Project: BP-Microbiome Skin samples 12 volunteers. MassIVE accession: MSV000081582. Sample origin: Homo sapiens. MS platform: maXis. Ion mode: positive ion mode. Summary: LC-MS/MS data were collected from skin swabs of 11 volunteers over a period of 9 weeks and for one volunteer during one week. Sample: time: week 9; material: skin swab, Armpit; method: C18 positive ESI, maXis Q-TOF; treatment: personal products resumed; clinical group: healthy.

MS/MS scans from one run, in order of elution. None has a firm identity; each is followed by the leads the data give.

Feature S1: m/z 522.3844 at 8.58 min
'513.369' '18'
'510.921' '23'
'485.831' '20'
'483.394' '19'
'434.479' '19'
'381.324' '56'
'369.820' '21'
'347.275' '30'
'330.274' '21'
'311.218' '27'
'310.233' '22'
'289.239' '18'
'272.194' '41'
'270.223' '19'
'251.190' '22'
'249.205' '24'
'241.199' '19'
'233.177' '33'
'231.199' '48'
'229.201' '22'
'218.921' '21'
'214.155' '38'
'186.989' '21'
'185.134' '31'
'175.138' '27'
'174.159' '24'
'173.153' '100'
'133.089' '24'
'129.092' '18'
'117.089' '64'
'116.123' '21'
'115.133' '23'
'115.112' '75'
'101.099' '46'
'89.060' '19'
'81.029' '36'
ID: Small ions: 129.092 C7H13O2+, 89.060 C4H9O2+. Possible markers: 89.060 (polyethylene glycol unit).

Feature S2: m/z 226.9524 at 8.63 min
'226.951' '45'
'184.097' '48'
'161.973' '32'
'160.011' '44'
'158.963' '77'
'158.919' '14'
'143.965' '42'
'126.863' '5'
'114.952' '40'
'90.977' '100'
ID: Reads as inorganic or metal-containing ion. A better scan would help confirm this. Estimated probability 0.78.

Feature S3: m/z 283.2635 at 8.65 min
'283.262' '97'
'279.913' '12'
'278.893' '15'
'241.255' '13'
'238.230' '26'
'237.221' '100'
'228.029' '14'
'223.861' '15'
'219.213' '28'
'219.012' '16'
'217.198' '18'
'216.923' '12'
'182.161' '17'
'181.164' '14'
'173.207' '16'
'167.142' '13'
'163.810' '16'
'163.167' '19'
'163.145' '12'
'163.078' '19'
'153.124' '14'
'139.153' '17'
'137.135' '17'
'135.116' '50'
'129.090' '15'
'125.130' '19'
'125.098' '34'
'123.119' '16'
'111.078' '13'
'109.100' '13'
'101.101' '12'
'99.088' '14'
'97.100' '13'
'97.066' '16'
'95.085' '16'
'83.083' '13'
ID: Best ion formula, uncertain: C18H35O2+. Some main peaks are unassigned, so the spectrum may be mixed.

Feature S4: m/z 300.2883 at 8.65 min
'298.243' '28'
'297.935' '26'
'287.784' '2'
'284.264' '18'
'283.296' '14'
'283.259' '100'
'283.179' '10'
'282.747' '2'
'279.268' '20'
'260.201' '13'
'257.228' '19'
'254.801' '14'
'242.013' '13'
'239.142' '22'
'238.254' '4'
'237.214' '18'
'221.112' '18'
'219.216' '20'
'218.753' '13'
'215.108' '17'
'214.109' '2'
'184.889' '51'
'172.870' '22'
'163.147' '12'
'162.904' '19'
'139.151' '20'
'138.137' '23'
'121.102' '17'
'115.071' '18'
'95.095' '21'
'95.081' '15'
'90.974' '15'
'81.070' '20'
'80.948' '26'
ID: Best ion formula, uncertain: C18H38NO2+. A better scan would help confirm this. Some main peaks are unassigned, so the spectrum may be mixed.

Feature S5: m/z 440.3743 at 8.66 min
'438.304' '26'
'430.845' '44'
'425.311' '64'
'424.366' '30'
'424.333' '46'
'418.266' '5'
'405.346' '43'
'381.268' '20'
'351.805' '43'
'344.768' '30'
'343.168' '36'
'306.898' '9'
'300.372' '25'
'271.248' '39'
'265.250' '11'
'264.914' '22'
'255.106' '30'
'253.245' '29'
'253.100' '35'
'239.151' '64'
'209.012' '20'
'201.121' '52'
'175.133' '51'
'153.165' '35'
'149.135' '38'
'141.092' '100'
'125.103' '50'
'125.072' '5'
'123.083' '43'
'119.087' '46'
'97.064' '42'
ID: Best ion formula, uncertain: C26H50NO4+. Some main peaks are unassigned, so the spectrum may be mixed.

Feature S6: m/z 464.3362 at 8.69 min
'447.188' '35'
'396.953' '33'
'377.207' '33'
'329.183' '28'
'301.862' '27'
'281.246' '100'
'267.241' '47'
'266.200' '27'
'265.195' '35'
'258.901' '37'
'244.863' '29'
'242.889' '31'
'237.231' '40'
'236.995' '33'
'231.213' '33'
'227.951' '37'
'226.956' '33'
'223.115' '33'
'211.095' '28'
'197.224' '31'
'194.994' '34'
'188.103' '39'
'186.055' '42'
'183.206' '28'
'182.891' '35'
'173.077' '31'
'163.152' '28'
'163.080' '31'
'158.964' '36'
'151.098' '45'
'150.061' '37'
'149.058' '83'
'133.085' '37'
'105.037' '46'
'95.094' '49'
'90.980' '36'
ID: Best ion formula, uncertain: C27H46NO5+. Some main peaks are unassigned, so the spectrum may be mixed.

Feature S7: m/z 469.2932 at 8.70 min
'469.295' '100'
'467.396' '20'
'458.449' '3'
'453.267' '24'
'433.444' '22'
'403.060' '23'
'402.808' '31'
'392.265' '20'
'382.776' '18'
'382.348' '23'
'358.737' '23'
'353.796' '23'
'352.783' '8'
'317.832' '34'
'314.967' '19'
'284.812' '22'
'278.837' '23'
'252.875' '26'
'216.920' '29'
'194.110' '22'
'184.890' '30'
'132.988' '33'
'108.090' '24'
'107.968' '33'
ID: Best ion formula, uncertain: C27H42NaO5+. Another ion of the same compound would help confirm this. Some main peaks are unassigned, so the spectrum may be mixed.

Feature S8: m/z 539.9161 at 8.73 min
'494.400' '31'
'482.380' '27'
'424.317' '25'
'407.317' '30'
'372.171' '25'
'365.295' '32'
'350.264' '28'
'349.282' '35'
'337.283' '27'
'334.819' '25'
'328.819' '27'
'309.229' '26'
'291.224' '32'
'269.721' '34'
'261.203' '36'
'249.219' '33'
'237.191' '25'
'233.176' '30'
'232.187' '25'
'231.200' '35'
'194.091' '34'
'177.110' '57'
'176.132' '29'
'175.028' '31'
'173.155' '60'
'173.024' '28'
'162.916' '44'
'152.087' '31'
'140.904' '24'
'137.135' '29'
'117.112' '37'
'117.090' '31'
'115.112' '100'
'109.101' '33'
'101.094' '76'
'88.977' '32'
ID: Small ions: 173.155 C10H21O2+, 117.112 C4H13N4+.

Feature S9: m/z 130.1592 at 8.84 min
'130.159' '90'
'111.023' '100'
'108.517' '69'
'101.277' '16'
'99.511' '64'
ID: Ion formula C8H20N+; adduct and structure open. A better scan would help confirm this. Some main peaks are unassigned, so the spectrum may be mixed.

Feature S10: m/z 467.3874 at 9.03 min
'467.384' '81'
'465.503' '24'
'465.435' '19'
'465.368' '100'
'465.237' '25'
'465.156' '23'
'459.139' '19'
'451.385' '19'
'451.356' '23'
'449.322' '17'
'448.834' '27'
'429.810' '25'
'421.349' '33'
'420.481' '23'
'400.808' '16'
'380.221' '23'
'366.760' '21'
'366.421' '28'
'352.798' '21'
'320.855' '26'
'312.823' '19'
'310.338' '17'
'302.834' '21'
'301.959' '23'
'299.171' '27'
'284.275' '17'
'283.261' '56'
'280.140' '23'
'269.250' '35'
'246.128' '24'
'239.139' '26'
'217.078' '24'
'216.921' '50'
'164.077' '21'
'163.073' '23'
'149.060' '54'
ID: Best ion formula, uncertain: C32H51O2+. The call may need more than this one scan. Some main peaks are unassigned, so the spectrum may be mixed.

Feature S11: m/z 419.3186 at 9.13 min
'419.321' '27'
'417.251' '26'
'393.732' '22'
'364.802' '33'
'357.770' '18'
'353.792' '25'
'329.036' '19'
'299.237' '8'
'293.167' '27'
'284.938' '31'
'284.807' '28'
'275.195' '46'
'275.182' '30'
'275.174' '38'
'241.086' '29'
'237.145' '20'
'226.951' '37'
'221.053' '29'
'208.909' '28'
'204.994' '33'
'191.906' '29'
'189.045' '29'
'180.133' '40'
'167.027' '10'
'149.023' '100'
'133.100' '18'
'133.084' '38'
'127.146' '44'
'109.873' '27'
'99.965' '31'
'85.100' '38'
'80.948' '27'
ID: Best ion formula, uncertain: C26H43O4+. A better scan would help confirm this. Some main peaks are unassigned, so the spectrum may be mixed.

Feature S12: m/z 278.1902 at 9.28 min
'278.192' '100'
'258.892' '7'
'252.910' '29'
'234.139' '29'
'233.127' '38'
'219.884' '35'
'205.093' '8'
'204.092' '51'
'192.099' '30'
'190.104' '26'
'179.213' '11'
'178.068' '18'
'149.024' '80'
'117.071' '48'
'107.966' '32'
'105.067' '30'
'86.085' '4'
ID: Best ion formula, uncertain: C20H24N+. A better scan would help confirm this. Some main peaks are unassigned, so the spectrum may be mixed.

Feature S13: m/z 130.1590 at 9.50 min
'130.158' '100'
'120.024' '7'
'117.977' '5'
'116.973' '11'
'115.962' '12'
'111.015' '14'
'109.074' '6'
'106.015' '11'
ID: Best ion formula, uncertain: C8H20N+.

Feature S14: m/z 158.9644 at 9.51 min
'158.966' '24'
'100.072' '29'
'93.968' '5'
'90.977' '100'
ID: Reads as inorganic or metal-containing ion. A better scan would help confirm this. Estimated probability 0.77.

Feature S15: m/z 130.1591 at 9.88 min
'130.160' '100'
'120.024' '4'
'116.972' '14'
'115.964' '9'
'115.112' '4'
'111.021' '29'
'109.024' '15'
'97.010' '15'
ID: Best ion formula, uncertain: C8H20N+. A better scan would help confirm this.
